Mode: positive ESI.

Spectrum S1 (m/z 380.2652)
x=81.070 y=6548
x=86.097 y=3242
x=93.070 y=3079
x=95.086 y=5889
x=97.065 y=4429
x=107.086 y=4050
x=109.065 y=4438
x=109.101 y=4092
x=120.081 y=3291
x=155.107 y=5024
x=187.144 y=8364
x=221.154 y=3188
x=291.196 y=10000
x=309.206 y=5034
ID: Best ion formula, uncertain: C18H38NO7+. A better scan would help confirm this. (p = 0.76). tR 2.7 min.

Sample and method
Species: Mus musculus
Instrument: Q Exactive
Method: C18 positive mode DDA Q Exactive
Material: feces
Dataset: Maternal Infant Mouse Antibiotics
Repository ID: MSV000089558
